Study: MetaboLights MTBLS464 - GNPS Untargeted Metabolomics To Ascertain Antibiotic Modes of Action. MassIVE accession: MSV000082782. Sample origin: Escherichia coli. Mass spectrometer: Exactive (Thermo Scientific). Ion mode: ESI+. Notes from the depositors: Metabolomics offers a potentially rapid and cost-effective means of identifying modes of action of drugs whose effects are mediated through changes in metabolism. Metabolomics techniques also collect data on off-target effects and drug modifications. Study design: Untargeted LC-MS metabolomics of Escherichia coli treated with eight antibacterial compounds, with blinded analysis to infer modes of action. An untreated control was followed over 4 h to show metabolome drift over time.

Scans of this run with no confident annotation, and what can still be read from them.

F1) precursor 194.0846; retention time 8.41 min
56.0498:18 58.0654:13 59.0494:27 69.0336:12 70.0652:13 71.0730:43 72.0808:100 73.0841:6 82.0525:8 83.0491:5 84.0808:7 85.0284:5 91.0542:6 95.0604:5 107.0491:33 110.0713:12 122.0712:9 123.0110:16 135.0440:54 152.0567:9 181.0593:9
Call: Tentative composition C7H16NO3S+.
Assigned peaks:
56.0498 = C3H6N+
58.0654 = C3H8N+
59.0494 = C3H7O+
69.0336 = C4H5O+
70.0652 = C4H8N+
72.0808 = C4H10N+
83.0491 = C5H7O+
84.0808 = C5H10N+
85.0284 = C4H5O2+
91.0542 = C7H7+
107.0491 = C7H7O+ loss of H9NO2S
123.0110 = C3H7O3S+ loss of C4H9N

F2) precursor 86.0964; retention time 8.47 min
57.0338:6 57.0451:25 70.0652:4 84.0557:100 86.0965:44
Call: Tentative composition C5H12N+. Much of the strong signal is not assigned to this ion.

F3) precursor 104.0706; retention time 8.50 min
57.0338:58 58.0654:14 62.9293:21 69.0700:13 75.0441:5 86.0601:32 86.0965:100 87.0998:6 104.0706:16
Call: Likely formula C4H9NO2 ([M+H]+, ion C4H10NO2+). Much of the strong signal is not assigned to this ion.

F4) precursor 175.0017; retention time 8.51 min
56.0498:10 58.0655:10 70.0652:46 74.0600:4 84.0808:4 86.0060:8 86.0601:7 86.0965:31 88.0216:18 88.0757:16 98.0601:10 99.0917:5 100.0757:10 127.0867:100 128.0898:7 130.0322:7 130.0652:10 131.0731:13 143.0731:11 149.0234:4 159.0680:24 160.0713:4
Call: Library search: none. No confident formula.

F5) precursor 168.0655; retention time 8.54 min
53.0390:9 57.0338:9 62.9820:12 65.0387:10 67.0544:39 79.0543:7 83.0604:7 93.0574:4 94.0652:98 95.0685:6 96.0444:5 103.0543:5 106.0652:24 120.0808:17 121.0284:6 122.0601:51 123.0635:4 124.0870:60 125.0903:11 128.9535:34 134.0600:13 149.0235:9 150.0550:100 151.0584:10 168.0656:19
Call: Tentatively Pyridoxal, Cc1ncc(CO)c(C=O)c1O or a related isomer (C8H9NO3, [M+H]+).
Assigned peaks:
53.0390 = C4H5+
57.0338 = C3H5O+
65.0387 = C5H5+
67.0544 = C5H7+
79.0543 = C6H7+ loss of C2H3NO3
94.0652 = C6H8N+ loss of C2H2O3
96.0444 = C5H6NO+ loss of C3H4O2
106.0652 = C7H8N+ loss of CH2O3
121.0284 = C7H5O2+ loss of CH5NO
122.0601 = C7H8NO+ loss of CH2O2
150.0550 = C8H8NO2+ loss of H2O
168.0656 = C8H10NO3+ (precursor)
Chance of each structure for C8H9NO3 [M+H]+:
0.26 Pyridoxal, Cc1ncc(CO)c(C=O)c1O
0.74 not listed

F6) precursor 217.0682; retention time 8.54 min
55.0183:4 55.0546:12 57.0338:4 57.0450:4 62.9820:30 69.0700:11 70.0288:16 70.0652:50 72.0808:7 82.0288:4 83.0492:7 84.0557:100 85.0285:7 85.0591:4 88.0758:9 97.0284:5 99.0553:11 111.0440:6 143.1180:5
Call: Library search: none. No confident formula. Fragments with one fitting formula: 99.0553 C4H7N2O+, 84.0557 C3H6N3+, 70.0652 C4H8N+, 70.0288 C3H4NO+, 55.0546 C4H7+. Possible markers: 70.0652 (proline immonium).

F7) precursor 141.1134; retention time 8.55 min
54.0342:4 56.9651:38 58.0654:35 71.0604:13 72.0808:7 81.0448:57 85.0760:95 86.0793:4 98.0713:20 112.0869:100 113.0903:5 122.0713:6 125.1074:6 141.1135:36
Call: [M+H]+ of C6H12N4, probably Methenamine, C1N2CN3CN1CN(C2)C3. Class: Diazinanes.
Assigned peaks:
54.0342 = C3H4N+ loss of C3H9N3
58.0654 = C3H8N+ loss of C3H5N3
71.0604 = C3H7N2+ loss of C3H6N2
72.0808 = C4H10N+ loss of C2H3N3
81.0448 = C4H5N2+ loss of C2H8N2
85.0760 = C4H9N2+ loss of C2H4N2
98.0713 = C4H8N3+ loss of C2H5N
112.0869 = C5H10N3+ loss of CH3N
141.1135 = C6H13N4+ (precursor)
Chance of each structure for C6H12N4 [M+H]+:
0.85 Methenamine, C1N2CN3CN1CN(C2)C3
0.15 not listed

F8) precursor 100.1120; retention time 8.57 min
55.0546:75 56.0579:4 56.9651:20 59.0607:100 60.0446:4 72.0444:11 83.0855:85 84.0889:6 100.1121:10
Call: The ion is C6H14N+. Class: Organonitrogen compounds.
Assigned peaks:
55.0546 = C4H7+ loss of C2H7N
83.0855 = C6H11+ loss of NH3
100.1121 = C6H14N+ (precursor)

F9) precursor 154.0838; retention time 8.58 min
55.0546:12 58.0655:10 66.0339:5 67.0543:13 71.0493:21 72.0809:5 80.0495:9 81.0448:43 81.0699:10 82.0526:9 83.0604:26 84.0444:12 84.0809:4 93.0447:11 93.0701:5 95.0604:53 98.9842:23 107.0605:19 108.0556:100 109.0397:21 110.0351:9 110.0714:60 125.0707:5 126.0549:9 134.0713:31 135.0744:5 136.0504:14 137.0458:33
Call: Tentative composition C6H13NNaO2+. The call may need more than this one scan.

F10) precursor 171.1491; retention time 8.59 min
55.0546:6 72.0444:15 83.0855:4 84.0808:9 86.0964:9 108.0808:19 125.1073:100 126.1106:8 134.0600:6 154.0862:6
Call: Tentative composition C9H19N2O+. The call may need more than this one scan.
Assigned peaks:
55.0546 = C4H7+
72.0444 = C3H6NO+ loss of C6H13N
83.0855 = C6H11+ loss of C3H8N2O
84.0808 = C5H10N+ loss of C4H9NO
86.0964 = C5H12N+ loss of C4H7NO
108.0808 = C7H10N+ loss of C2H9NO
125.1073 = C7H13N2+ loss of C2H6O

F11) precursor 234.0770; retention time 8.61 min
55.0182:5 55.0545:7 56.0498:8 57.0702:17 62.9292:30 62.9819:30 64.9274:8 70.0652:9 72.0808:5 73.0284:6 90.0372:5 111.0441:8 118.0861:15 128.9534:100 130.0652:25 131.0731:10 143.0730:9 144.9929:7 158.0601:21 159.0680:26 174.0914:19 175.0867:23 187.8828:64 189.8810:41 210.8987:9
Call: The ion is C7H17NNaO4S+. Another ion of the same compound would help confirm this. Much of the strong signal is not assigned to this ion.

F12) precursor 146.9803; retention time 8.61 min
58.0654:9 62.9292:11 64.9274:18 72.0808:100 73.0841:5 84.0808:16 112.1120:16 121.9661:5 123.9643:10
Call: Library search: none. No confident formula.

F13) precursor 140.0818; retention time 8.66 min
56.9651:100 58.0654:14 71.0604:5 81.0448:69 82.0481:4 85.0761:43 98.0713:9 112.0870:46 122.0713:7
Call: Likely formula C6H9N3O ([M+H]+, ion C6H10N3O+).
Assigned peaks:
58.0654 = C3H8N+ loss of C3H2N2O
71.0604 = C3H7N2+ loss of C3H3NO
81.0448 = C4H5N2+ loss of C2H5NO
85.0761 = C4H9N2+ loss of C2HNO
98.0713 = C4H8N3+ loss of C2H2O
112.0870 = C5H10N3+ loss of CO
122.0713 = C6H8N3+ loss of H2O

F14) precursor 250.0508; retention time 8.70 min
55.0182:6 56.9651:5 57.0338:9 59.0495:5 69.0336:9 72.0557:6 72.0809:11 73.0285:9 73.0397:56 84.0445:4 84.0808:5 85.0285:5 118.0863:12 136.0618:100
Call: The ion is C7H17KNO4S+. Another ion of the same compound would help confirm this.

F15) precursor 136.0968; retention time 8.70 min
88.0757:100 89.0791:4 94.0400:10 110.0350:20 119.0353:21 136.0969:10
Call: Likely formula C5H13NO3 ([M+H]+, ion C5H14NO3+).
Assigned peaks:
88.0757 = C4H10NO+ loss of CH4O2
136.0969 = C5H14NO3+ (precursor)

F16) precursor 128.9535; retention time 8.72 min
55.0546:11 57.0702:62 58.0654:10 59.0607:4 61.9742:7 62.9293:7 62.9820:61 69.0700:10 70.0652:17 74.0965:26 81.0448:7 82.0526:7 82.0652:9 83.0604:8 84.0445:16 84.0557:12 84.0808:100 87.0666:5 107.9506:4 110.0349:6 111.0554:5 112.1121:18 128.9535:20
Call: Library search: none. No confident formula.

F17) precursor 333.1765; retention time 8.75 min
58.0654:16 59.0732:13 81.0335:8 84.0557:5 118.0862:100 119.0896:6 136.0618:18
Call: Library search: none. Candidate ion formulas, none certain: C13H25N4O6+, score 0.12. Fragments with one fitting formula: 136.0618 C5H6N5+, 118.0862 C5H12NO2+, 81.0335 C5H5O+, 58.0654 C3H8N+. Possible markers: 136.0618 (protonated adenine).

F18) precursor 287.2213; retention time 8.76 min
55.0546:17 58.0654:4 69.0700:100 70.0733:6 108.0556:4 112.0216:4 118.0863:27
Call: Tentatively 2,2,4-Trimethyl-1,3-pentadienol diisobutyrate, CC(C)C(=O)OCC(C)(C)C(OC(=O)C(C)C)C(C)C (C16H30O4, [M+H]+). Class: Carboxylic acids and derivatives.
Assigned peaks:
55.0546 = C4H7+
69.0700 = C5H9+
Chance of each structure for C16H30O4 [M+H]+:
0.63 2,2,4-Trimethyl-1,3-pentadienol diisobutyrate, CC(C)C(=O)OCC(C)(C)C(OC(=O)C(C)C)C(C)C
0.04 2,4,4-trimethylpentane-1,3-diyl bis(2-methylpropanoate), CC(C)C(=O)OCC(C)C(OC(=O)C(C)C)C(C)(C)C
0.33 not listed

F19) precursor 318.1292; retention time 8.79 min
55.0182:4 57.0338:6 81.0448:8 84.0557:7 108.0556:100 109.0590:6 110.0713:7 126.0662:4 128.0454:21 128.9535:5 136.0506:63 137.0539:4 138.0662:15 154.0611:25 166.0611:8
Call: Likely formula C12H19N3O7 ([M+H]+, ion C12H20N3O7+).
Assigned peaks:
55.0182 = C3H3O+
57.0338 = C3H5O+
81.0448 = C4H5N2+
84.0557 = C3H6N3+
108.0556 = C5H6N3+
110.0713 = C5H8N3+
126.0662 = C5H8N3O+
128.0454 = C4H6N3O2+
136.0506 = C6H6N3O+
138.0662 = C6H8N3O+
154.0611 = C6H8N3O2+
166.0611 = C7H8N3O2+
